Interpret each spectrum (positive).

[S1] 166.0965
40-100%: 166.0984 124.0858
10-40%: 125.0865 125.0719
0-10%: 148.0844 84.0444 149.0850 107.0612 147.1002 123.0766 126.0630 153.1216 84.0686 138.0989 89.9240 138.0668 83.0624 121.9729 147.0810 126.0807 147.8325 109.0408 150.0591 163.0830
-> Tentative composition C8H12N3O+. This scan alone may not settle the call. It comes off at 597 s.
Ranked candidates for C8H11N3O [M+H]+: 5% N-(2,5-dimethylpyrimidin-4-yl)acetamide, CC(=O)Nc1nc(C)ncc1C (in silico) | 4% N-(2,6-dimethylpyrimidin-4-yl)acetamide, CC(=O)Nc1cc(C)nc(C)n1 (in silico) | 4% N-(4,6-dimethylpyrimidin-2-yl)acetamide, CC(=O)Nc1nc(C)cc(C)n1 | 87% other
Fragment ions: 84.0444 = C4H6NO+ (loss of C4H6N2) | 107.0612 = C6H7N2+ (loss of C2H5NO) | 124.0858 = C6H10N3+ (loss of C2H2O) | 125.0719 = C6H9N2O+ (loss of C2H3N) | 166.0984 = C8H12N3O+ precursor

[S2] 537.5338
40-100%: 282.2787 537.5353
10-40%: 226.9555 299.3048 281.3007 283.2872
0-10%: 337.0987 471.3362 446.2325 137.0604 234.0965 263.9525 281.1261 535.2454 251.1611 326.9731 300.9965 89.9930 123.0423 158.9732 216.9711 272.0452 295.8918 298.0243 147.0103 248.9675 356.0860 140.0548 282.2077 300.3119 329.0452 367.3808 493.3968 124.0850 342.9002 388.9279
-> Tentative composition C34H69N2O2+. It comes off at 620 s.
Ranked candidates for C34H68N2O2 [M+H]+: 33% N-[2-(hexadecanoylamino)ethyl]hexadecanamide, CCCCCCCCCCCCCCCC(=O)NCCNC(=O)CCCCCCCCCCCCCCC | 67% other
Fragment ions: 137.0604 = C8H9O2+ | 282.2787 = C18H36NO+ | 299.3048 = C18H39N2O+ | 537.5353 = C34H69N2O2+ precursor

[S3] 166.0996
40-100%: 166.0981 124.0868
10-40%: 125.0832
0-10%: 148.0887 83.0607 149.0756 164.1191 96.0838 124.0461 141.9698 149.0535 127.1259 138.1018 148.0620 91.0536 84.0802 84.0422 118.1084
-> Ion C8H12N3O+, likely [M+H]+ of C8H11N3O; structure open. It comes off at 599 s.
Ranked candidates for C8H11N3O [M+H]+: 6% N-(2,4-diaminophenyl)acetamide, CC(=O)Nc1ccc(N)cc1N | 5% CC(=O)Nc1ccc(C)c(N)n1 (in silico) | 4% CC(=O)Nc1nc(N)ccc1C (in silico) | 4% CC(=O)Nc1cc(C)cc(N)n1 (in silico) | 81% other
Fragment ions: 83.0607 = C4H7N2+ (loss of C4H5NO) | 124.0868 = C6H10N3+ (loss of C2H2O) | 166.0981 = C8H12N3O+ precursor

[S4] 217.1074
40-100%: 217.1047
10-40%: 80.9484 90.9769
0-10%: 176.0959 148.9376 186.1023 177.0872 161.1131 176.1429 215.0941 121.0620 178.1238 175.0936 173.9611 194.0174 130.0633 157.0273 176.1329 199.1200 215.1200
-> Reads as inorganic or metal-containing ion. This scan alone may not settle the call. It comes off at 602 s.

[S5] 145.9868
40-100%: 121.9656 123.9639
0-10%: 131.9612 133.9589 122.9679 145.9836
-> Reads as inorganic or metal-containing ion. It comes off at 622 s.

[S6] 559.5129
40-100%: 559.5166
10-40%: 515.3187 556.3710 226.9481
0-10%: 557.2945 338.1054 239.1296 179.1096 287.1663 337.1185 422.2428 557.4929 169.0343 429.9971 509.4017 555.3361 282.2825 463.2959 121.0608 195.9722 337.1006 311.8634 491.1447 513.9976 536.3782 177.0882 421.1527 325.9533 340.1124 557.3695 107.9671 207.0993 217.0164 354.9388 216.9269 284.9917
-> Tentative composition C34H68N2NaO2+. Another ion of the same compound would help confirm this. It comes off at 618 s.

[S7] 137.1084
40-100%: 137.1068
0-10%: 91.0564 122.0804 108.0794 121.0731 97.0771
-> Tentative composition C8H13N2+. This scan alone may not settle the call. It comes off at 608 s.

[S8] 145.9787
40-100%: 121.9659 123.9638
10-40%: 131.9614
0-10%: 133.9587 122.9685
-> Reads as inorganic or metal-containing ion. It comes off at 620 s.

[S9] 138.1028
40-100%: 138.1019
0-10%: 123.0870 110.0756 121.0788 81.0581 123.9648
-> Ion C7H12N3+, likely [M+H]+ of C7H11N3; structure open. It comes off at 626 s.

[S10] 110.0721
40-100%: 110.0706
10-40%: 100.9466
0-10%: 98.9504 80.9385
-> Tentative composition C5H8N3+. This scan alone may not settle the call. It comes off at 626 s.

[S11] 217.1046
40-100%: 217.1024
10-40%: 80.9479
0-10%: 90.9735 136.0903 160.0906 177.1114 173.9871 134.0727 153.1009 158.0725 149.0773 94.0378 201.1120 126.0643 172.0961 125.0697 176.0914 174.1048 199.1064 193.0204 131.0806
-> Reads as inorganic or metal-containing ion. This scan alone may not settle the call. It comes off at 611 s.

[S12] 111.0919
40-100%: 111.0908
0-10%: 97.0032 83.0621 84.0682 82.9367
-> Tentative composition C6H11N2+. This scan alone may not settle the call. It comes off at 629 s.

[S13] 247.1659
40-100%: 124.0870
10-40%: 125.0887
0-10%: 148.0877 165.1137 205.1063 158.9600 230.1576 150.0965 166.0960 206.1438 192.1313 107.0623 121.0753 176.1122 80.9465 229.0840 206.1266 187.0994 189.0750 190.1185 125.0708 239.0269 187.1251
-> Tentative composition C12H19N6+. This scan alone may not settle the call. It comes off at 601 s.
Fragment ions: 121.0753 = C7H9N2+ | 124.0870 = C6H10N3+ | 148.0877 = C8H10N3+ (loss of C4H9N3) | 165.1137 = C8H13N4+ (loss of C4H6N2) | 187.0994 = C10H11N4+ (loss of C2H8N2)

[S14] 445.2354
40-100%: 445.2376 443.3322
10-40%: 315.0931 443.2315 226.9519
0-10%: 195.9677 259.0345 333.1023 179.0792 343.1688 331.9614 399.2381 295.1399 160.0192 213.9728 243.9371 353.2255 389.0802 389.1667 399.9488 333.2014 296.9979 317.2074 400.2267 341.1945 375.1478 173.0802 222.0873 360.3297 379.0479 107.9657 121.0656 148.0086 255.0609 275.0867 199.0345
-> Small ions: 121.0656 C8H9O+. It comes off at 615 s.

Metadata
MS platform: impact
Study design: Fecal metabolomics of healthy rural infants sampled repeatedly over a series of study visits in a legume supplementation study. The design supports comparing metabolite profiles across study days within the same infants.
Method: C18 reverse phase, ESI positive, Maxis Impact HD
Run type: blank
Dataset: Malawi Legume Study
Repository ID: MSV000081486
